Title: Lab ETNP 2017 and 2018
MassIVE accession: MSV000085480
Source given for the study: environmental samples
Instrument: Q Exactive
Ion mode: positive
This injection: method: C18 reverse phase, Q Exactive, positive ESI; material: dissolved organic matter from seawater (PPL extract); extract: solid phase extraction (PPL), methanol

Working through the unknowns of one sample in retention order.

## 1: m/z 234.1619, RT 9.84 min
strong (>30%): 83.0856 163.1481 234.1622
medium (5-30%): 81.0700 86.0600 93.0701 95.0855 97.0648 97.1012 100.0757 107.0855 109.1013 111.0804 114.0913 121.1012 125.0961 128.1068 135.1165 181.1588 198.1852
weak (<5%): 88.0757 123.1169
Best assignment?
Tentative composition C12H25ClNO+. Estimated probability 0.79.
Annotated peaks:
- 234.1622 = precursor
- 198.1852 = C12H24NO+ (HCl lost)
- 128.1068 = C7H14NO+
- 125.0961 = C8H13O+
- 123.1169 = C9H15+
- 121.1012 = C9H13+
- 114.0913 = C6H12NO+
- 111.0804 = C7H11O+
- 109.1013 = C8H13+
- 107.0855 = C8H11+
- 100.0757 = C5H10NO+
- 97.1012 = C7H13+
- 97.0648 = C6H9O+
- 95.0855 = C7H11+
- 93.0701 = C7H9+
- 88.0757 = C4H10NO+
- 86.0600 = C4H8NO+
- 83.0856 = C6H11+
- 81.0700 = C6H9+

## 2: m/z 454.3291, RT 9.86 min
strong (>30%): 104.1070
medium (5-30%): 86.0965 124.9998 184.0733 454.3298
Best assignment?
Likely the lipid LPC O-14:0 (C22H48NO6P, [M+H]+). Estimated probability 0.80.
Annotated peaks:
- 454.3298 = precursor
- 184.0733 = C5H15NO4P+
- 124.9998 = C2H6O4P+
- 104.1070 = C5H14NO+
- 86.0965 = C5H12N+

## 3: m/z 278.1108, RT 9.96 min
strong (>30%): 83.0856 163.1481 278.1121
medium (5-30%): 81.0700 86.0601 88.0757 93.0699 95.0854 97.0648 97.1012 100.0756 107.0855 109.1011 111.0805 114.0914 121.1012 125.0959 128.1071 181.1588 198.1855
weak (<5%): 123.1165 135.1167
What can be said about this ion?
C12H25BrNO+; most likely C12H24BrNO as [M+H]+. No structure assigned. Estimated probability 0.70.
Chance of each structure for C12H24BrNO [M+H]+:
- 12-bromododecanamide, NC(=O)CCCCCCCCCCCBr 37%
- not listed 63%
Annotated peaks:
- 278.1121 = precursor
- 198.1855 = C12H24NO+ (HBr lost)
- 135.1167 = C10H15+
- 128.1071 = C7H14NO+
- 125.0959 = C8H13O+
- 123.1165 = C9H15+
- 121.1012 = C9H13+
- 114.0914 = C6H12NO+
- 111.0805 = C7H11O+
- 109.1011 = C8H13+
- 107.0855 = C8H11+
- 100.0756 = C5H10NO+
- 97.1012 = C7H13+
- 97.0648 = C6H9O+
- 95.0854 = C7H11+
- 93.0699 = C7H9+
- 88.0757 = C4H10NO+
- 86.0601 = C4H8NO+
- 83.0856 = C6H11+
- 81.0700 = C6H9+

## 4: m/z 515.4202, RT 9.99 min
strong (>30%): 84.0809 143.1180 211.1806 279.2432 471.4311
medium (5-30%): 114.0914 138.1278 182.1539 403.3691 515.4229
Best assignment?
C32H55N2O3+; most likely C32H54N2O3 as [M+H]+. No structure assigned. Likely class: Prenol lipids. Estimated probability 0.87.
Annotated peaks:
- 515.4229 = precursor
- 471.4311 = C31H55N2O+ (CO2 lost)
- 403.3691 = C26H47N2O+
- 279.2432 = C17H31N2O+
- 211.1806 = C12H23N2O+
- 182.1539 = C11H20NO+
- 143.1180 = C7H15N2O+
- 138.1278 = C9H16N+
- 114.0914 = C6H12NO+
- 84.0809 = C5H10N+

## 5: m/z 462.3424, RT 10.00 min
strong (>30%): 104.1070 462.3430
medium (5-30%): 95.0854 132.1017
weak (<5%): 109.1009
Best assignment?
[M+H]+ of C24H47NO7; a weak lead is LDGCC 14:0, CCCCCCCCCCCCCC(=O)OCC(O)COC(OCC[N+](C)(C)C)C(=O)[O-] or something close to it. Estimated probability 0.62.
Chance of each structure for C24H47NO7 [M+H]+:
- LDGCC 14:0, CCCCCCCCCCCCCC(=O)OCC(O)COC(OCC[N+](C)(C)C)C(=O)[O-] 62%
- not listed 38%
Annotated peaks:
- 462.3430 = precursor
- 132.1017 = C6H14NO2+
- 104.1070 = C5H14NO+
- 95.0854 = C7H11+

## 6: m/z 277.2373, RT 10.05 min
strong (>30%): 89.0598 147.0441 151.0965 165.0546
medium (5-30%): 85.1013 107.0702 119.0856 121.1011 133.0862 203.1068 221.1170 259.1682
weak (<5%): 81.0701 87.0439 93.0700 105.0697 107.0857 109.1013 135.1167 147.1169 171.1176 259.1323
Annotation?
[M+H]+ of C15H32O4; best candidate, uncertain: 2-[2-(2-nonoxyethoxy)ethoxy]ethanol, CCCCCCCCCOCCOCCOCCO. Estimated probability 0.60.
Chance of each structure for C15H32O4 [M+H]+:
- 2-[2-(2-nonoxyethoxy)ethoxy]ethanol, CCCCCCCCCOCCOCCOCCO 60%
- not listed 40%
Annotated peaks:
- 151.0965 = C6H15O4+
- 147.1169 = C11H15+
- 121.1011 = C9H13+
- 119.0856 = C9H11+
- 107.0702 = C4H11O3+
- 105.0697 = C8H9+
- 93.0700 = C7H9+
- 87.0439 = C4H7O2+
- 85.1013 = C6H13+

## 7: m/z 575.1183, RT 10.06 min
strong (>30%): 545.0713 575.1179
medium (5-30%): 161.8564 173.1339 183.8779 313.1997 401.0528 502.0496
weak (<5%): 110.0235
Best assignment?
Tentative composition C23H26Cl2N6NaO6+. Estimated probability 0.52.
Chance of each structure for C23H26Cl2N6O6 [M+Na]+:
- C=CC(=O)NC1COCC1Nc1ncc2c(n1)N(C)C(=O)N(c1c(Cl)c(OC)c(OC)c(OC)c1Cl)C2 11%
- not listed 89%
Annotated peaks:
- 575.1179 = precursor
- 545.0713 = C21H20Cl2N6NaO6+ (C2H6 lost)
- 110.0235 = C5H4NO2+

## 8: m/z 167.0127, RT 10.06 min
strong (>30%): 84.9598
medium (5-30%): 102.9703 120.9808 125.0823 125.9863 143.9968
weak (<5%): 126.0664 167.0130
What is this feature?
Likely inorganic or metal-containing ion. Estimated probability 0.80.

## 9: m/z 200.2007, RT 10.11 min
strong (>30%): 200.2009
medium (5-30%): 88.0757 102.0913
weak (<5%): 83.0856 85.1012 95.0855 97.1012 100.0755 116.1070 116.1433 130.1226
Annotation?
[M+H]+ of C12H25NO; probably Dodecanamide, CCCCCCCCCCCC(N)=O or a near isomer. Likely class: Fatty Acyls. Estimated probability 0.82.
Chance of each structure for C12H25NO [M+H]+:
- Dodecanamide, CCCCCCCCCCCC(N)=O 82%
- not listed 18%
Annotated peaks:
- 200.2009 = precursor
- 130.1226 = C7H16NO+ (C5H10 lost)
- 116.1433 = C7H18N+ (C5H8O lost)
- 116.1070 = C6H14NO+ (C6H12 lost)
- 102.0913 = C5H12NO+ (C7H14 lost)
- 100.0755 = C5H10NO+
- 95.0855 = C7H11+
- 88.0757 = C4H10NO+
- 85.1012 = C6H13+
- 83.0856 = C6H11+

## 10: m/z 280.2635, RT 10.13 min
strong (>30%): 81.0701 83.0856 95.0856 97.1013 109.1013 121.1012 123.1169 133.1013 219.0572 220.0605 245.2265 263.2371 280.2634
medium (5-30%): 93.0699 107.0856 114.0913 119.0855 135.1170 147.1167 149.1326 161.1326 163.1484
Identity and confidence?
Likely the lipid FA 18:2 amide (C18H33NO, [M+H]+). Estimated probability 0.78.
Annotated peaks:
- 280.2634 = precursor
- 263.2371 = C18H31O+ (NH3 lost)
- 245.2265 = C18H29+ (H2O + NH3 lost)
- 163.1484 = C12H19+
- 149.1326 = C11H17+
- 147.1167 = C11H15+
- 135.1170 = C10H15+
- 133.1013 = C10H13+
- 123.1169 = C9H15+
- 121.1012 = C9H13+
- 119.0855 = C9H11+
- 114.0913 = C6H12NO+
- 109.1013 = C8H13+
- 107.0856 = C8H11+
- 97.1013 = C7H13+
- 95.0856 = C7H11+
- 93.0699 = C7H9+
- 83.0856 = C6H11+
- 81.0701 = C6H9+

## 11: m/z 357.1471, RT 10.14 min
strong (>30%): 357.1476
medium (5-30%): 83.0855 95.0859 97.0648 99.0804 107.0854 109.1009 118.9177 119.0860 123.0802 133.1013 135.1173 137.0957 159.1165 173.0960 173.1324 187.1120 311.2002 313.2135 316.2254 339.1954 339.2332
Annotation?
Small ions: 173.1324 C13H17+, 159.1165 C12H15+, 135.1173 C10H15+, 133.1013 C10H13+, 123.0802 C8H11O+, 119.0860 C9H11+, 109.1009 C8H13+, 107.0854 C8H11+, 99.0804 C6H11O+, 97.0648 C6H9O+, 95.0859 C7H11+, 83.0855 C6H11+.

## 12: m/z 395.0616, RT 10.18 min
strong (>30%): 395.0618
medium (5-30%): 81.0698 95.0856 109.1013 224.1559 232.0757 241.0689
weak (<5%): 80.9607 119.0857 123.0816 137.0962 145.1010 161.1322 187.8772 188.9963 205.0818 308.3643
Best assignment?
Small ions: 161.1322 C12H17+, 145.1010 C11H13+, 137.0962 C9H13O+, 119.0857 C9H11+, 109.1013 C8H13+, 95.0856 C7H11+, 81.0698 C6H9+.

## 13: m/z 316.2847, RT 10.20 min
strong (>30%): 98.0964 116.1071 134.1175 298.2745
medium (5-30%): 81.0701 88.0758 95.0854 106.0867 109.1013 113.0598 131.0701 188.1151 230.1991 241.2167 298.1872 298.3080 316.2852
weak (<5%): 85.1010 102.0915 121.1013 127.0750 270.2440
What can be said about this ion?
[M+H]+ of C18H37NO3; probably N,N-bis(2-hydroxypropyl)dodecanamide, CCCCCCCCCCCC(=O)N(CC(C)O)CC(C)O or a near isomer. Likely class: Fatty Acyls. Estimated probability 0.74.
Chance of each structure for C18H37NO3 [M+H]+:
- N,N-bis(2-hydroxypropyl)dodecanamide, CCCCCCCCCCCC(=O)N(CC(C)O)CC(C)O 74%
- not listed 26%
Annotated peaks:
- 316.2852 = precursor
- 298.2745 = C18H36NO2+ (H2O lost)
- 241.2167 = C15H29O2+ (C3H9NO lost)
- 134.1175 = C6H16NO2+
- 131.0701 = C6H11O3+
- 127.0750 = C7H11O2+
- 121.1013 = C9H13+
- 116.1071 = C6H14NO+
- 113.0598 = C6H9O2+
- 109.1013 = C8H13+
- 106.0867 = C4H12NO2+
- 102.0915 = C5H12NO+
- 98.0964 = C6H12N+
- 95.0854 = C7H11+
- 88.0758 = C4H10NO+
- 85.1010 = C6H13+
- 81.0701 = C6H9+

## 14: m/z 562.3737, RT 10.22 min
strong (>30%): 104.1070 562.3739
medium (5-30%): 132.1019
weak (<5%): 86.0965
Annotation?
[M+H]+ of C32H51NO7; a weak lead is LDGCC 22:6, CCC=CCC=CCC=CCC=CCC=CCC=CCCC(=O)OCC(O)COC(OCC[N+](C)(C)C)C(=O)[O-] or something close to it. Estimated probability 0.67.
Chance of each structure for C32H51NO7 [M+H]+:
- LDGCC 22:6, CCC=CCC=CCC=CCC=CCC=CCC=CCCC(=O)OCC(O)COC(OCC[N+](C)(C)C)C(=O)[O-] 67%
- CCC=CCC=CCC=CCC=CCC=CCC=CCCC(=O)OC(CO)COC(OCC[N+](C)(C)C)C(=O)[O-] (in silico) 3%
- not listed 30%
Annotated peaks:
- 562.3739 = precursor
- 132.1019 = C6H14NO2+
- 104.1070 = C5H14NO+

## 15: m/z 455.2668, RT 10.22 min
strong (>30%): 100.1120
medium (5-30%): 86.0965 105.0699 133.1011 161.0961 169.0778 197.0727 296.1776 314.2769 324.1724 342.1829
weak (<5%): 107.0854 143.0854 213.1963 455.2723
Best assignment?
Small ions: 133.1011 C10H13+, 105.0699 C8H9+, 100.1120 C6H14N+, 86.0965 C5H12N+.
